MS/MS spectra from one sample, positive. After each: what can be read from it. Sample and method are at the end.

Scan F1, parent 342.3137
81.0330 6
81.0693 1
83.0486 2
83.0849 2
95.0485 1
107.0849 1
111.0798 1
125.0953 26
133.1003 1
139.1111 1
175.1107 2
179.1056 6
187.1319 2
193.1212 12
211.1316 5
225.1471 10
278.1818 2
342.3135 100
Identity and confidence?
Small ions: 139.1111 C9H15O+, 133.1003 C10H13+, 125.0953 C8H13O+, 111.0798 C7H11O+, 83.0849 C6H11+, 83.0486 C5H7O+, 81.0330 C5H5O+. It comes off at 10.2 min.

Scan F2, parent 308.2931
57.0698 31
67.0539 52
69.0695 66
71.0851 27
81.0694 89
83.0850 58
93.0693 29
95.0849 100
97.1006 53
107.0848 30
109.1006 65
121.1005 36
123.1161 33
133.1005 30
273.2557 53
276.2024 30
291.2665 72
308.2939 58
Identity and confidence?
Likely formula C20H37NO ([M+H]+, ion C20H38NO+). It comes off at 10.2 min.
Peaks:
57.0698: C4H9+
67.0539: C5H7+
69.0695: C5H9+
71.0851: C5H11+
81.0694: C6H9+
83.0850: C6H11+
93.0693: C7H9+
95.0849: C7H11+
97.1006: C7H13+
107.0848: C8H11+
109.1006: C8H13+
121.1005: C9H13+
123.1161: C9H15+
133.1005: C10H13+
273.2557: C20H33+ (loss of H2O + NH3)
291.2665: C20H35O+ (loss of NH3)
308.2939: C20H38NO+ (precursor)

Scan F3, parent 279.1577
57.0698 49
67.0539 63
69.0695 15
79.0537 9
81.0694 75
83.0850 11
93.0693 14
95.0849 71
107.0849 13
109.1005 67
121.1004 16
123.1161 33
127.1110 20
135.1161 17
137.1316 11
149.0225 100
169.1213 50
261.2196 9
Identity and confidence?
Likely formula C16H22O4 ([M+H]+, ion C16H23O4+). It comes off at 10.2 min.
Candidates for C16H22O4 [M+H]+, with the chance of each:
Dibutyl phthalate, CCCCOC(=O)c1ccccc1C(=O)OCCCC 0.30
Diisobutyl phthalate, CC(C)COC(=O)c1ccccc1C(=O)OCC(C)C 0.06
something else 0.64
Peaks:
57.0698: C4H9+
67.0539: C5H7+
69.0695: C5H9+
79.0537: C6H7+
81.0694: C6H9+
83.0850: C6H11+
93.0693: C7H9+
95.0849: C7H11+
107.0849: C8H11+
109.1005: C8H13+
121.1004: C9H13+
123.1161: C9H15+
127.1110: C8H15O+
135.1161: C10H15+
137.1316: C10H17+
149.0225: C8H5O3+
169.1213: C10H17O2+

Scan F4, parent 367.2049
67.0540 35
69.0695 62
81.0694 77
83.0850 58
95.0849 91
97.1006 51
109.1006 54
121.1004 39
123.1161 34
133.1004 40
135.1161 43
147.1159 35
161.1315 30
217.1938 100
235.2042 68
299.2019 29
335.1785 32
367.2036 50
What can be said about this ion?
Losses from the precursor: CH4O to 335.1785. Small ions: 161.1315 C12H17+, 147.1159 C11H15+, 135.1161 C10H15+, 133.1004 C10H13+, 123.1161 C9H15+, 121.1004 C9H13+, 109.1006 C8H13+, 97.1006 C7H13+, 95.0849 C7H11+, 83.0850 C6H11+, 81.0694 C6H9+, 69.0695 C5H9+, 67.0540 C5H7+. It comes off at 10.3 min.

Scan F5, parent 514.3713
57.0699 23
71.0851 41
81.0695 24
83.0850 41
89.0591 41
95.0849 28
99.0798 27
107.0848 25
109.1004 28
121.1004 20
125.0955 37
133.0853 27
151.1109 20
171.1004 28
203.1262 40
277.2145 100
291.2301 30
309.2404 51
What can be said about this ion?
Tentative composition C28H52NO7+. It comes off at 10.4 min.
Peaks:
57.0699: C4H9+
71.0851: C5H11+
81.0695: C6H9+
83.0850: C6H11+
95.0849: C7H11+
99.0798: C6H11O+
107.0848: C8H11+
109.1004: C8H13+
121.1004: C9H13+
125.0955: C8H13O+
151.1109: C10H15O+
171.1004: C9H15O3+
203.1262: C10H19O4+
277.2145: C18H29O2+
291.2301: C19H31O2+
309.2404: C19H33O3+

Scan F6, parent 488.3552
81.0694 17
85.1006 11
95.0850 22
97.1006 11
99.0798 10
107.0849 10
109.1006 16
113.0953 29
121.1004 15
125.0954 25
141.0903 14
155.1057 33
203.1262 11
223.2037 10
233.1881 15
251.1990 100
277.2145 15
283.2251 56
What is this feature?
Candidate ion formulas, none certain: C26H50NO7+ (score 0.83, explains 96%). Assuming C26H50NO7+: fragment formulas: 283.2251 C17H31O3+, 251.1990 C16H27O2+, 233.1881 C16H25O+, 223.2037 C15H27O+, 203.1262 C10H19O4+, 155.1057 C9H15O2+, 141.0903 C8H13O2+, 125.0954 C8H13O+, 121.1004 C9H13+, 113.0953 C7H13O+, 109.1006 C8H13+, 107.0849 C8H11+, 99.0798 C6H11O+, 97.1006 C7H13+, 95.0850 C7H11+, 85.1006 C6H13+, 81.0694 C6H9+. It comes off at 10.4 min.

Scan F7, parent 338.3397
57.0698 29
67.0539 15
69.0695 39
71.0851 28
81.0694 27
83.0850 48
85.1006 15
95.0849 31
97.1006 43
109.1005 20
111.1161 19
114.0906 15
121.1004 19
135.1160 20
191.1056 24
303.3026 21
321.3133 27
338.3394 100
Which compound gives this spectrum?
Likely formula C22H43NO ([M+H]+, ion C22H44NO+). Likely class: Fatty Acyls. It comes off at 10.4 min.
Peaks:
57.0698: C4H9+
67.0539: C5H7+
69.0695: C5H9+
71.0851: C5H11+
81.0694: C6H9+
83.0850: C6H11+
85.1006: C6H13+
95.0849: C7H11+
97.1006: C7H13+
109.1005: C8H13+
111.1161: C8H15+
114.0906: C6H12NO+
121.1004: C9H13+
135.1160: C10H15+
303.3026: C22H39+ (loss of H2O + NH3)
321.3133: C22H41O+ (loss of NH3)
338.3394: C22H44NO+ (precursor)

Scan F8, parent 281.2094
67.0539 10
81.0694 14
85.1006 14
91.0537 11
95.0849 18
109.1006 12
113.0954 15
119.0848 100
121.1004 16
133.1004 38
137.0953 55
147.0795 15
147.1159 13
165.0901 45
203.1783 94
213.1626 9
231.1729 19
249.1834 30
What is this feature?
Tentatively the lipid FA 16:2;O2 methyl ester (C17H30O4, [M+H-H2O]+). It comes off at 10.4 min.
Peaks:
67.0539: C5H7+
81.0694: C6H9+
85.1006: C6H13+
91.0537: C7H7+
95.0849: C7H11+
109.1006: C8H13+
113.0954: C7H13O+
119.0848: C9H11+
121.1004: C9H13+
133.1004: C10H13+
137.0953: C9H13O+
147.0795: C10H11O+
147.1159: C11H15+
165.0901: C10H13O2+
203.1783: C15H23+ (loss of C2H6O3)
213.1626: C16H21+ (loss of CH8O3)
231.1729: C16H23O+ (loss of CH6O2)
249.1834: C16H25O2+ (loss of CH4O)

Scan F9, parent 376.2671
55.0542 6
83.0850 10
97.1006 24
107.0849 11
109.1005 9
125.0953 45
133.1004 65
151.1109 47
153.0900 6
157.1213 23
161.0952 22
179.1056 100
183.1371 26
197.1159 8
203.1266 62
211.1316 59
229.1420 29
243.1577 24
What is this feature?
Tentative composition C19H38NO6+. It comes off at 10.4 min.
Peaks:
55.0542: C4H7+
83.0850: C6H11+
97.1006: C7H13+
107.0849: C8H11+
109.1005: C8H13+
125.0953: C8H13O+
133.1004: C10H13+
151.1109: C10H15O+
153.0900: C9H13O2+
157.1213: C9H17O2+
161.0952: C11H13O+
179.1056: C11H15O2+
183.1371: C11H19O2+
197.1159: C11H17O3+
203.1266: C10H19O4+
229.1420: C12H21O4+
243.1577: C13H23O4+

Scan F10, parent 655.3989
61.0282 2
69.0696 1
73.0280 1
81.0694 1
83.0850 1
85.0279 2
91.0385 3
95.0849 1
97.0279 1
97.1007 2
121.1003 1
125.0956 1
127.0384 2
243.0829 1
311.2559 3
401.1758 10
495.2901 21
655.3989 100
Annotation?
Candidate ion formulas, none certain: C33H60NaO11+ (score 0.11, explains 100%). Small ions: 127.0384 C6H7O3+, 125.0956 C8H13O+, 121.1003 C9H13+, 97.1007 C7H13+, 97.0279 C5H5O2+, 95.0849 C7H11+, 91.0385 C3H7O3+, 85.0279 C4H5O2+, 83.0850 C6H11+, 81.0694 C6H9+, 73.0280 C3H5O2+, 69.0696 C5H9+, 61.0282 C2H5O2+. It comes off at 10.4 min.

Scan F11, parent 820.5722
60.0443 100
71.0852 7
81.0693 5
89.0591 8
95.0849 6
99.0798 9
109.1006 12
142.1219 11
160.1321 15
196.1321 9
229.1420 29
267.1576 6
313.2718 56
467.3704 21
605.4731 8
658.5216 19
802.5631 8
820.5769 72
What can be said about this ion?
Losses from the precursor: C6H10O5 to 658.5216. Small ions: 160.1321 C8H18NO2+, 142.1219 C8H16NO+, 109.1006 C8H13+, 99.0798 C6H11O+, 95.0849 C7H11+, 89.0591 C4H9O2+, 81.0693 C6H9+, 71.0852 C5H11+, 60.0443 C2H6NO+. It comes off at 10.4 min.

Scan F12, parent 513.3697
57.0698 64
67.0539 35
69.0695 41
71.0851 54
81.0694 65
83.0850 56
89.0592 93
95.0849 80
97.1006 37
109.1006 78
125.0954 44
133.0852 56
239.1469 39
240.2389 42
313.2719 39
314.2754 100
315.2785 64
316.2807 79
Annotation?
Small ions: 133.0852 C6H13O3+, 125.0954 C8H13O+, 109.1006 C8H13+, 97.1006 C7H13+, 95.0849 C7H11+, 89.0592 C4H9O2+, 83.0850 C6H11+, 81.0694 C6H9+, 71.0851 C5H11+, 69.0695 C5H9+, 67.0539 C5H7+, 57.0698 C4H9+. It comes off at 10.5 min.

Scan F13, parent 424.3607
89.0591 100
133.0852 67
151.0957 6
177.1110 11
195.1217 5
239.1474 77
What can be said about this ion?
Likely Laureth-5, CCCCCCCCCCCCOCCOCCOCCOCCOCCO or a close isomer (C22H46O6, [M+NH4]+). It comes off at 10.5 min.
Candidates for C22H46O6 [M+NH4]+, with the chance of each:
Laureth-5, CCCCCCCCCCCCOCCOCCOCCOCCOCCO 0.49
CCCCCCCCCCC(C)OCCOCCOCCOCCOCCO 0.17
CCCCCCCCCC(CC)OCCOCCOCCOCCOCCO 0.09
CCCCCCCC(CCCC)OCCOCCOCCOCCOCCO 0.04
something else 0.21
Peaks:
151.0957: C6H15O4+
195.1217: C8H19O5+
239.1474: C10H23O6+

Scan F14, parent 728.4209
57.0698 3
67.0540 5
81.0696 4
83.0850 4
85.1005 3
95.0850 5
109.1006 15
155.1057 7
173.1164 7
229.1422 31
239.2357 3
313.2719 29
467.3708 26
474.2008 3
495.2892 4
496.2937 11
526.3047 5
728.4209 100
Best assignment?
Tentatively the lipid SQDG 25:1;O (C34H62O13S, [M+NH4]+). It comes off at 10.6 min.
Peaks:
57.0698: C4H9+
67.0540: C5H7+
81.0696: C6H9+
83.0850: C6H11+
85.1005: C6H13+
95.0850: C7H11+
109.1006: C8H13+
155.1057: C9H15O2+
173.1164: C9H17O3+
229.1422: C12H21O4+
239.2357: C16H31O+
313.2719: C19H37O3+
467.3708: C28H51O5+
728.4209: C34H66NO13S+ (precursor)

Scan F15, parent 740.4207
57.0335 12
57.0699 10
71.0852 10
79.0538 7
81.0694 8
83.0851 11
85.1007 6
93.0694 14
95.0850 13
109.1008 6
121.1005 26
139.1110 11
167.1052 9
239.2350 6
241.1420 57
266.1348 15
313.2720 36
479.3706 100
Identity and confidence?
Likely formula C35H62O13S ([M+NH4]+, ion C35H66NO13S+). Likely class: Glycerolipids. It comes off at 10.6 min.
Peaks:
57.0335: C3H5O+
57.0699: C4H9+
71.0852: C5H11+
79.0538: C6H7+
81.0694: C6H9+
83.0851: C6H11+
85.1007: C6H13+
93.0694: C7H9+
95.0850: C7H11+
109.1008: C8H13+
121.1005: C9H13+
139.1110: C9H15O+
167.1052: C10H15O2+
239.2350: C16H31O+
241.1420: C13H21O4+
313.2720: C19H37O3+
479.3706: C29H51O5+

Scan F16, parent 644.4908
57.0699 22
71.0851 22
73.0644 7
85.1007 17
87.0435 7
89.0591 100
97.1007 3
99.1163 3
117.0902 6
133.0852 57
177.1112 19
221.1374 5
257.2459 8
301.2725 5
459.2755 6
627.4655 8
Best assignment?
[M+NH4]+ of C32H66O11; a weak lead is CCCCCCCCCCCCOCCOCCOCCOCCOCCOCCOCCOCCOCCOCCO or something close to it. Likely class: Organooxygen compounds. It comes off at 10.6 min.
Candidates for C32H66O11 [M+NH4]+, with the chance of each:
CCCCCCCCCCCCOCCOCCOCCOCCOCCOCCOCCOCCOCCOCCO 0.53
something else 0.47
Peaks:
57.0699: C4H9+
71.0851: C5H11+
73.0644: C4H9O+
85.1007: C6H13+
87.0435: C4H7O2+
89.0591: C4H9O2+
117.0902: C6H13O2+
133.0852: C6H13O3+
177.1112: C8H17O4+
221.1374: C10H21O5+
257.2459: C16H33O2+
301.2725: C18H37O3+
627.4655: C32H67O11+ (loss of NH3)

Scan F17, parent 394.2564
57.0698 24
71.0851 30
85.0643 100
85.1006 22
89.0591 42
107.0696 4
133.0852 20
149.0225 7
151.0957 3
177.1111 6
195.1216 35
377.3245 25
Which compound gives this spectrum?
Likely formula C22H32O5 ([M+NH4]+, ion C22H36NO5+). It comes off at 10.7 min.
Candidates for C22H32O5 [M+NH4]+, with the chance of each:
1-O-nonyl 2-O-(oxolan-2-ylmethyl) benzene-1,2-dicarboxylate, CCCCCCCCCOC(=O)c1ccccc1C(=O)OCC1CCCO1 0.31
something else 0.69
Peaks:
57.0698: C4H9+
71.0851: C5H11+
85.0643: C5H9O+
85.1006: C6H13+
149.0225: C8H5O3+
195.1216: C8H19O5+

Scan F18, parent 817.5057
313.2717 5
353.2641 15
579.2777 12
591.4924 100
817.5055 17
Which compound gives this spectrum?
Tentatively the lipid SQDG 32:0 (C41H78O12S, [M+Na]+). It comes off at 10.7 min.
Peaks:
313.2717: C19H37O3+
353.2641: C19H38NaO4+
579.2777: C25H48NaO11S+
591.4924: C35H68NaO5+
817.5055: C41H78NaO12S+ (precursor)

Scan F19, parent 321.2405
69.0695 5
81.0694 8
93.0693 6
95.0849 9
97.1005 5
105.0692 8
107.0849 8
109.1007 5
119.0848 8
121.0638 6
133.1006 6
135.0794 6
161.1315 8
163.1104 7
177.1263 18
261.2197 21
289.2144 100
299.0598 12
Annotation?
Likely formula C20H32O3 ([M+H]+, ion C20H33O3+). It comes off at 10.8 min.
Peaks:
69.0695: C5H9+
81.0694: C6H9+
93.0693: C7H9+
95.0849: C7H11+
97.1005: C7H13+
105.0692: C8H9+
107.0849: C8H11+
109.1007: C8H13+
119.0848: C9H11+
121.0638: C8H9O+
133.1006: C10H13+
135.0794: C9H11O+
161.1315: C12H17+
163.1104: C11H15O+
177.1263: C12H17O+
261.2197: C18H29O+ (loss of C2H4O2)
289.2144: C19H29O2+ (loss of CH4O)

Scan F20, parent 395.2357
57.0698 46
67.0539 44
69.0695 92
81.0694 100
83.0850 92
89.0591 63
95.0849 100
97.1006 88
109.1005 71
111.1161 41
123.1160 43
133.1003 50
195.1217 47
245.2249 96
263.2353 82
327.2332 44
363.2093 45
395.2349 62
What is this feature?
Candidate ion formulas, none certain: C19H40O4PS+ (score 0.17, explains 96%). Losses from the precursor: CH4O to 363.2093. Small ions: 133.1003 C10H13+, 123.1160 C9H15+, 111.1161 C8H15+, 109.1005 C8H13+, 97.1006 C7H13+, 95.0849 C7H11+, 89.0591 C4H9O2+, 83.0850 C6H11+, 81.0694 C6H9+, 69.0695 C5H9+, 67.0539 C5H7+, 57.0698 C4H9+. It comes off at 10.8 min.

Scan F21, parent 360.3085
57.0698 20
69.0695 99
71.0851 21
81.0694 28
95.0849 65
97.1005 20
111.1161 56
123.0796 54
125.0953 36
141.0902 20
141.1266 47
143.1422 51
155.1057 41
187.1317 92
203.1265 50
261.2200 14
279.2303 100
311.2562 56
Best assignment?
Likely formula C20H38O4 ([M+NH4]+, ion C20H42NO4+). It comes off at 10.9 min.
Peaks:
57.0698: C4H9+
69.0695: C5H9+
71.0851: C5H11+
81.0694: C6H9+
95.0849: C7H11+
97.1005: C7H13+
111.1161: C8H15+
123.0796: C8H11O+
125.0953: C8H13O+
141.0902: C8H13O2+
141.1266: C9H17O+
143.1422: C9H19O+
155.1057: C9H15O2+
187.1317: C10H19O3+
203.1265: C10H19O4+
261.2200: C18H29O+ (loss of C2H13NO3)
279.2303: C18H31O2+ (loss of C2H11NO2)
311.2562: C19H35O3+ (loss of CH7NO)

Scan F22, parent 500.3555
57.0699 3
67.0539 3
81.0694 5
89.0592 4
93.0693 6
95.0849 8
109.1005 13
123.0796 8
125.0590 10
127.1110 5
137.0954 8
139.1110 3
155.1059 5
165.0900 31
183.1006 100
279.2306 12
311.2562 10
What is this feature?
Likely formula C27H46O7 ([M+NH4]+, ion C27H50NO7+). It comes off at 11.1 min.
Peaks:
81.0694: C6H9+
93.0693: C7H9+
95.0849: C7H11+
109.1005: C8H13+
123.0796: C8H11O+
125.0590: C7H9O2+
127.1110: C8H15O+
137.0954: C9H13O+
155.1059: C9H15O2+
165.0900: C10H13O2+
183.1006: C10H15O3+
279.2306: C18H31O2+
311.2562: C19H35O3+

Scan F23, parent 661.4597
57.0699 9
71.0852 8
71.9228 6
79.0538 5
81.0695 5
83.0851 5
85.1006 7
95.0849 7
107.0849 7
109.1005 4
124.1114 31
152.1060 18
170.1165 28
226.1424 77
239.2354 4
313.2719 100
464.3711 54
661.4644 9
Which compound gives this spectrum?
Candidate ion formulas, none certain: C34H65N2O10+ (score 0.20, explains 97%). Small ions: 170.1165 C9H16NO2+, 152.1060 C9H14NO+, 124.1114 C8H14N+, 107.0849 C8H11+, 95.0849 C7H11+, 85.1006 C6H13+, 71.0852 C5H11+, 57.0699 C4H9+. It comes off at 11.1 min.

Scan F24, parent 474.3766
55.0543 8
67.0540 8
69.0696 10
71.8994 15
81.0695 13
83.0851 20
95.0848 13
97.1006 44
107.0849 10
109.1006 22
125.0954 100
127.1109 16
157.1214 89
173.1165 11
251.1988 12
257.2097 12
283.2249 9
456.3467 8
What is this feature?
Tentative composition C26H52NO6+. This spectrum alone may not be enough to confirm it. It comes off at 11.1 min.
Peaks:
55.0543: C4H7+
67.0540: C5H7+
69.0696: C5H9+
81.0695: C6H9+
83.0851: C6H11+
95.0848: C7H11+
97.1006: C7H13+
107.0849: C8H11+
109.1006: C8H13+
125.0954: C8H13O+
127.1109: C8H15O+
157.1214: C9H17O2+
173.1165: C9H17O3+
251.1988: C16H27O2+
257.2097: C15H29O3+
283.2249: C17H31O3+

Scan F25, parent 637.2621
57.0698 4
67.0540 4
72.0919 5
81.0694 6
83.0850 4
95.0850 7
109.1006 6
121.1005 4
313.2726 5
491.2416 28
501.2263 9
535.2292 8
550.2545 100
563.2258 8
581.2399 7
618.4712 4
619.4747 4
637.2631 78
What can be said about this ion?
Tentative composition C36H37N4O7+. This spectrum alone may not be enough to confirm it. It comes off at 11.1 min.
Peaks:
57.0698: C4H9+
67.0540: C5H7+
81.0694: C6H9+
83.0850: C6H11+
95.0850: C7H11+
109.1006: C8H13+
121.1005: C9H13+
491.2416: C31H31N4O2+
501.2263: C32H29N4O2+
535.2292: C32H31N4O4+
550.2545: C35H36NO5+ (loss of CHN3O2)
563.2258: C33H31N4O5+ (loss of C3H6O2)
637.2631: C36H37N4O7+ (precursor)

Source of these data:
Listed for the study as a whole: environmental samples, Synechococcus
Acquired on: Q Exactive Plus
Preparation in this study: Solid-phase extraction (PPL) of marine DOM; reversed-phase LC-MS/MS, positive mode, Q Exactive Plus.
This injection: material: algal extract; method: positive mode MS2, Q Exactive Plus
Study: DOM Inter-Laboratory-LCMS-2021-Lab030
Keywords: DOM, Interlab study
Accession: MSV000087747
